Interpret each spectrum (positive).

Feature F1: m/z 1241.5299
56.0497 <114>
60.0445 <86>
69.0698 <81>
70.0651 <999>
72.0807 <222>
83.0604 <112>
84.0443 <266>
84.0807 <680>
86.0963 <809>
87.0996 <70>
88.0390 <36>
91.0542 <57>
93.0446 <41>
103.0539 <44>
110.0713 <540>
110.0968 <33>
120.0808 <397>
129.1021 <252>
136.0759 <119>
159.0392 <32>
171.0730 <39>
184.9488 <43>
Fragments with one fitting formula: 129.1021 C6H13N2O+, 120.0808 C8H10N+, 110.0713 C5H8N3+, 86.0963 C5H12N+, 84.0807 C5H10N+, 84.0443 C4H6NO+, 72.0807 C4H10N+, 70.0651 C4H8N+. No confident formula. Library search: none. Eluted at 4.7 min.

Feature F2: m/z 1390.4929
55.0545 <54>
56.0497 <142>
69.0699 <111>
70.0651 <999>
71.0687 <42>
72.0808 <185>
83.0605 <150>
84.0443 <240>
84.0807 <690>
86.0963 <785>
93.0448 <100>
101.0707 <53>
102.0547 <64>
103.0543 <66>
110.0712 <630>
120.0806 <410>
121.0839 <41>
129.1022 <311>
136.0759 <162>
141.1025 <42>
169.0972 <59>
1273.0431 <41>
Fragments with one fitting formula: 129.1022 C6H13N2O+, 120.0806 C8H10N+, 110.0712 C5H8N3+, 86.0963 C5H12N+, 84.0807 C5H10N+, 84.0443 C4H6NO+, 72.0808 C4H10N+, 70.0651 C4H8N+. No confident formula. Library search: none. Eluted at 4.7 min.

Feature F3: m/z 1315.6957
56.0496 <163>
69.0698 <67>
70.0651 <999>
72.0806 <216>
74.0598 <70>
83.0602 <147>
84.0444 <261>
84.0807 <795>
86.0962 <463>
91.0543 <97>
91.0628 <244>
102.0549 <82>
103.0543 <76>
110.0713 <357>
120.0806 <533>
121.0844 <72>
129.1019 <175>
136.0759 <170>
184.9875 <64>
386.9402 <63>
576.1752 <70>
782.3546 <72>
Fragments with one fitting formula: 129.1019 C6H13N2O+, 120.0806 C8H10N+, 110.0713 C5H8N3+, 86.0962 C5H12N+, 84.0807 C5H10N+, 84.0444 C4H6NO+, 72.0806 C4H10N+, 70.0651 C4H8N+. No confident formula. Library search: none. Eluted at 4.7 min.

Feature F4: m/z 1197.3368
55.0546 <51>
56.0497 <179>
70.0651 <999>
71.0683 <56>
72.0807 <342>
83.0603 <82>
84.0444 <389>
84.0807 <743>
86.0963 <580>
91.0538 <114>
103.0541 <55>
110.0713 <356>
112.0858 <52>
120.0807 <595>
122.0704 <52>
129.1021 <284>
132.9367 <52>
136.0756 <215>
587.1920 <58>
Fragments with one fitting formula: 129.1021 C6H13N2O+, 120.0807 C8H10N+, 110.0713 C5H8N3+, 86.0963 C5H12N+, 84.0807 C5H10N+, 84.0444 C4H6NO+, 72.0807 C4H10N+, 70.0651 C4H8N+. No confident formula. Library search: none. Eluted at 4.8 min.

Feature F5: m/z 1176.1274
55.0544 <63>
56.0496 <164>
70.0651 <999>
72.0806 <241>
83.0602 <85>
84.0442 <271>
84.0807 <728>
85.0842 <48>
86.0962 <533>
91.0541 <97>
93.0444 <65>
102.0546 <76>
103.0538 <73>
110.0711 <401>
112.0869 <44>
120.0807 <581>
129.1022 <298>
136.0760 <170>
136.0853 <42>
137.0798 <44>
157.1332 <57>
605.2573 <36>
Fragments with one fitting formula: 129.1022 C6H13N2O+, 120.0807 C8H10N+, 110.0711 C5H8N3+, 86.0962 C5H12N+, 84.0807 C5H10N+, 84.0442 C4H6NO+, 72.0806 C4H10N+, 70.0651 C4H8N+. No confident formula. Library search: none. Eluted at 4.8 min.

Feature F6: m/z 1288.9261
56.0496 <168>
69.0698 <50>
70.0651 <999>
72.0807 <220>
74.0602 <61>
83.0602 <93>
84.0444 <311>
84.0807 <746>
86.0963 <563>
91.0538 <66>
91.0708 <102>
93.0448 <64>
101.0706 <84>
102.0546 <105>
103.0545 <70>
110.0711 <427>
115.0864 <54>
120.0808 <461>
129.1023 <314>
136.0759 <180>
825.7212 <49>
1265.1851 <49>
Fragments with one fitting formula: 129.1023 C6H13N2O+, 120.0808 C8H10N+, 110.0711 C5H8N3+, 86.0963 C5H12N+, 84.0807 C5H10N+, 84.0444 C4H6NO+, 72.0807 C4H10N+, 70.0651 C4H8N+. No confident formula. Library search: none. Eluted at 4.8 min.

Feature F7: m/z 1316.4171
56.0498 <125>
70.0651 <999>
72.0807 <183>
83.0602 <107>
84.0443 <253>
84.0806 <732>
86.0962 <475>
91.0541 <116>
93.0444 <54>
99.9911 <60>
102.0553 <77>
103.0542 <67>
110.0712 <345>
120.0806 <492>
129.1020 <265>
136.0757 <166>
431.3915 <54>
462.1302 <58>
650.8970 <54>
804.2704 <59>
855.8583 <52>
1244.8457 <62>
Fragments with one fitting formula: 129.1020 C6H13N2O+, 120.0806 C8H10N+, 110.0712 C5H8N3+, 86.0962 C5H12N+, 84.0806 C5H10N+, 84.0443 C4H6NO+, 72.0807 C4H10N+, 70.0651 C4H8N+. No confident formula. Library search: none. Eluted at 4.8 min.

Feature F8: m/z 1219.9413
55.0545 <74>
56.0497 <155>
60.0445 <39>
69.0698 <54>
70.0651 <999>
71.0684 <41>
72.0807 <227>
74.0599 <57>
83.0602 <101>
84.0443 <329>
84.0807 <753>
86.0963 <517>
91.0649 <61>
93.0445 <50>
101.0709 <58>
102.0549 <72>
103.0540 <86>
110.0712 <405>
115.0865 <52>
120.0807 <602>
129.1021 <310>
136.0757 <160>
Fragments with one fitting formula: 129.1021 C6H13N2O+, 120.0807 C8H10N+, 110.0712 C5H8N3+, 86.0963 C5H12N+, 84.0807 C5H10N+, 84.0443 C4H6NO+, 72.0807 C4H10N+, 70.0651 C4H8N+. No confident formula. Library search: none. Eluted at 4.8 min.

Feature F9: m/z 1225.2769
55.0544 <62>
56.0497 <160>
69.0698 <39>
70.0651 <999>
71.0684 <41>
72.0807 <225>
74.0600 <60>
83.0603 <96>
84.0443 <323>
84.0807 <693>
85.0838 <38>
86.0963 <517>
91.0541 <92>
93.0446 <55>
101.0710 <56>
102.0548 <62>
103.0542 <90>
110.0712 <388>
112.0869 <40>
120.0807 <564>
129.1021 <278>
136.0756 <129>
Fragments with one fitting formula: 129.1021 C6H13N2O+, 120.0807 C8H10N+, 110.0712 C5H8N3+, 86.0963 C5H12N+, 84.0807 C5H10N+, 84.0443 C4H6NO+, 72.0807 C4H10N+, 70.0651 C4H8N+. No confident formula. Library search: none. Eluted at 4.9 min.

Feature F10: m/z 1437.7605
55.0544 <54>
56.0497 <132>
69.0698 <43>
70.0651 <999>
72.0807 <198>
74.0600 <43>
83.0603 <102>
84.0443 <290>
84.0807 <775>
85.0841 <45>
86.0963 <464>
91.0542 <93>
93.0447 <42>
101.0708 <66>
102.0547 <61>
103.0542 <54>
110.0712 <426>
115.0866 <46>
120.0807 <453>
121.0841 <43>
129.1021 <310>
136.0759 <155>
Fragments with one fitting formula: 129.1021 C6H13N2O+, 120.0807 C8H10N+, 110.0712 C5H8N3+, 86.0963 C5H12N+, 84.0807 C5H10N+, 84.0443 C4H6NO+, 72.0807 C4H10N+, 70.0651 C4H8N+. No confident formula. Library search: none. Eluted at 4.9 min.

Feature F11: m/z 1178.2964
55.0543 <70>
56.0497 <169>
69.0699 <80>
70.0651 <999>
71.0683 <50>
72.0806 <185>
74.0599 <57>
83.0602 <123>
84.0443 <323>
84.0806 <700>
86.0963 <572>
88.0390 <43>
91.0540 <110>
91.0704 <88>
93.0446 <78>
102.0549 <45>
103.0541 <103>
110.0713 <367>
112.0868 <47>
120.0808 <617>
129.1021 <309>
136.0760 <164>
Fragments with one fitting formula: 129.1021 C6H13N2O+, 120.0808 C8H10N+, 110.0713 C5H8N3+, 86.0963 C5H12N+, 84.0806 C5H10N+, 84.0443 C4H6NO+, 72.0806 C4H10N+, 70.0651 C4H8N+. No confident formula. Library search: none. Eluted at 5.0 min.

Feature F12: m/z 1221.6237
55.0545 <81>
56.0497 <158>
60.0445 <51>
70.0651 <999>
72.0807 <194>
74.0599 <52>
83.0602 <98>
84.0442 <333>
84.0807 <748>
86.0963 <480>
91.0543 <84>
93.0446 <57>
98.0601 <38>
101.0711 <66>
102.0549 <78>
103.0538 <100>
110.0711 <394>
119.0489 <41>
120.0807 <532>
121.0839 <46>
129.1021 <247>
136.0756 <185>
Fragments with one fitting formula: 129.1021 C6H13N2O+, 120.0807 C8H10N+, 110.0711 C5H8N3+, 86.0963 C5H12N+, 84.0807 C5H10N+, 84.0442 C4H6NO+, 72.0807 C4H10N+, 70.0651 C4H8N+. No confident formula. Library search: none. Eluted at 5.0 min.

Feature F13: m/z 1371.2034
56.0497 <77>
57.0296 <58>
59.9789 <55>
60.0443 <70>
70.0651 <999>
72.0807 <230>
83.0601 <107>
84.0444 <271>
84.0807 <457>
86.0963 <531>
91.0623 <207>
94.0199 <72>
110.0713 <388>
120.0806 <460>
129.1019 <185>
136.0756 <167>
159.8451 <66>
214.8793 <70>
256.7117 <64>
Fragments with one fitting formula: 129.1019 C6H13N2O+, 120.0806 C8H10N+, 110.0713 C5H8N3+, 86.0963 C5H12N+, 84.0807 C5H10N+, 84.0444 C4H6NO+, 72.0807 C4H10N+, 70.0651 C4H8N+. No confident formula. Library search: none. Eluted at 5.1 min.

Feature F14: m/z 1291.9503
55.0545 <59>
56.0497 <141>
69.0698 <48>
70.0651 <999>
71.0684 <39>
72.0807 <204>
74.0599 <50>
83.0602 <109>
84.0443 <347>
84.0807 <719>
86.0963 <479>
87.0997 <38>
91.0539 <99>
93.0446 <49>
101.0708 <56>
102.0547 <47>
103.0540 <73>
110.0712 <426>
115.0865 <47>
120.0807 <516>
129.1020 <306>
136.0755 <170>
Fragments with one fitting formula: 129.1020 C6H13N2O+, 120.0807 C8H10N+, 110.0712 C5H8N3+, 86.0963 C5H12N+, 84.0807 C5H10N+, 84.0443 C4H6NO+, 72.0807 C4H10N+, 70.0651 C4H8N+. No confident formula. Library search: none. Eluted at 5.3 min.

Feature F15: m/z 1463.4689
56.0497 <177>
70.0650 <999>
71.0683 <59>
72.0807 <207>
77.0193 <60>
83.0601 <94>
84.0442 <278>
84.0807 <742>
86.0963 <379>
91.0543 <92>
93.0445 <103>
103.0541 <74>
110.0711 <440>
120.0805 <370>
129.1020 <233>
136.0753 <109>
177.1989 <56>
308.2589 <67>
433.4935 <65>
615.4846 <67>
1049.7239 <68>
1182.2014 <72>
Fragments with one fitting formula: 129.1020 C6H13N2O+, 120.0805 C8H10N+, 110.0711 C5H8N3+, 86.0963 C5H12N+, 84.0807 C5H10N+, 84.0442 C4H6NO+, 72.0807 C4H10N+, 70.0650 C4H8N+. No confident formula. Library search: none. Eluted at 5.4 min.

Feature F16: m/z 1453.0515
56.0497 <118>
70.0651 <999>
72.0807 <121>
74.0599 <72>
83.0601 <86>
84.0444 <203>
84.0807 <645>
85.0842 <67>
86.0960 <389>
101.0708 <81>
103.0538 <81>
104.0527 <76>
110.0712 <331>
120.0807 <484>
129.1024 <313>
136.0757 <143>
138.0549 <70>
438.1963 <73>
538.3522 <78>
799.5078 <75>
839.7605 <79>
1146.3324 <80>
Fragments with one fitting formula: 136.0757 C8H10NO+, 129.1024 C6H13N2O+, 120.0807 C8H10N+, 110.0712 C5H8N3+, 86.0960 C5H12N+, 84.0807 C5H10N+, 84.0444 C4H6NO+, 70.0651 C4H8N+. No confident formula. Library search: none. Eluted at 5.6 min.

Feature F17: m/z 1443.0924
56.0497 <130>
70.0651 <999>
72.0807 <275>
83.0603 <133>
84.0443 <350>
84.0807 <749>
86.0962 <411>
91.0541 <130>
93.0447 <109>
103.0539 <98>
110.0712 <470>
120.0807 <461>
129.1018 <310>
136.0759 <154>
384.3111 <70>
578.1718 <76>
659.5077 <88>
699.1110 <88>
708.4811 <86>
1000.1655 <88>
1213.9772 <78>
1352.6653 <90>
Fragments with one fitting formula: 129.1018 C6H13N2O+, 120.0807 C8H10N+, 110.0712 C5H8N3+, 86.0962 C5H12N+, 84.0807 C5H10N+, 84.0443 C4H6NO+, 72.0807 C4H10N+, 70.0651 C4H8N+. No confident formula. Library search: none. Eluted at 5.6 min.

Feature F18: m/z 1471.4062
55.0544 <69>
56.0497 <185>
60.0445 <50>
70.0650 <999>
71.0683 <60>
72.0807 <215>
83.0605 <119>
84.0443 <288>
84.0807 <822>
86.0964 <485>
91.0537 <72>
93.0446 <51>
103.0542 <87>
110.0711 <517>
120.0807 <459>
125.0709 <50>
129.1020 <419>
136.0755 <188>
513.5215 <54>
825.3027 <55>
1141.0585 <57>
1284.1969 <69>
Fragments with one fitting formula: 129.1020 C6H13N2O+, 120.0807 C8H10N+, 110.0711 C5H8N3+, 86.0964 C5H12N+, 84.0807 C5H10N+, 84.0443 C4H6NO+, 72.0807 C4H10N+, 70.0650 C4H8N+. No confident formula. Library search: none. Eluted at 5.7 min.

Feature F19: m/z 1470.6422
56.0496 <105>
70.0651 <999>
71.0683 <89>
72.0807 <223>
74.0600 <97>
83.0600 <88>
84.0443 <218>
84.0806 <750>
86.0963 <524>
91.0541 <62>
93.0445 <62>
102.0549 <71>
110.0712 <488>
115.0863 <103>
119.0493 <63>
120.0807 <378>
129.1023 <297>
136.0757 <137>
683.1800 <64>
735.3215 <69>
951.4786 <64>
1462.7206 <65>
Fragments with one fitting formula: 129.1023 C6H13N2O+, 120.0807 C8H10N+, 110.0712 C5H8N3+, 86.0963 C5H12N+, 84.0806 C5H10N+, 84.0443 C4H6NO+, 72.0807 C4H10N+, 70.0651 C4H8N+. No confident formula. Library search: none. Eluted at 5.7 min.

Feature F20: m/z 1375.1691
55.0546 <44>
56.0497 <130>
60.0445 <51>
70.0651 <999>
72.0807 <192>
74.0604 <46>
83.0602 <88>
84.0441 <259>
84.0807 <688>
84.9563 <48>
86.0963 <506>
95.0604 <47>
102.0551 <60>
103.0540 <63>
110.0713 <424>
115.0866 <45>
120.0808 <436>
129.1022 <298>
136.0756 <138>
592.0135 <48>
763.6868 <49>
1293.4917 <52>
Fragments with one fitting formula: 129.1022 C6H13N2O+, 120.0808 C8H10N+, 110.0713 C5H8N3+, 86.0963 C5H12N+, 84.0807 C5H10N+, 84.0441 C4H6NO+, 72.0807 C4H10N+, 70.0651 C4H8N+. No confident formula. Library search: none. Eluted at 6.2 min.

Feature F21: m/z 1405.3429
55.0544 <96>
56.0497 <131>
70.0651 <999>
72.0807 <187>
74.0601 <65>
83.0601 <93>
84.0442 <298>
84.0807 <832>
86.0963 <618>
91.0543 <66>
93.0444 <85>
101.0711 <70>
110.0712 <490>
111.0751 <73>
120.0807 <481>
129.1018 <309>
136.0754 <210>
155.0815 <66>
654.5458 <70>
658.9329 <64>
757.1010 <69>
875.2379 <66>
Fragments with one fitting formula: 136.0754 C8H10NO+, 129.1018 C6H13N2O+, 120.0807 C8H10N+, 110.0712 C5H8N3+, 86.0963 C5H12N+, 84.0807 C5H10N+, 84.0442 C4H6NO+, 70.0651 C4H8N+. No confident formula. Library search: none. Eluted at 6.2 min.

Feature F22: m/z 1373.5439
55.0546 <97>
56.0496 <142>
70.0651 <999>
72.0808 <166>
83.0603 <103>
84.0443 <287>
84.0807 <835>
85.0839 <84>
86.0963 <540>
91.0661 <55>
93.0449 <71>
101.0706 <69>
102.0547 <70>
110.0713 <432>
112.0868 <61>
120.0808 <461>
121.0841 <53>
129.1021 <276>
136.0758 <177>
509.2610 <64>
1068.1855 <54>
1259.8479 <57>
Fragments with one fitting formula: 136.0758 C8H10NO+, 129.1021 C6H13N2O+, 120.0808 C8H10N+, 110.0713 C5H8N3+, 86.0963 C5H12N+, 84.0807 C5H10N+, 84.0443 C4H6NO+, 70.0651 C4H8N+. No confident formula. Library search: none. Eluted at 6.2 min.

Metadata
Species: Mus musculus
Instrument: Q Exactive
Material: blood serum
Extract: 70% methanol
Project: BAAT knockout mouse metabolome
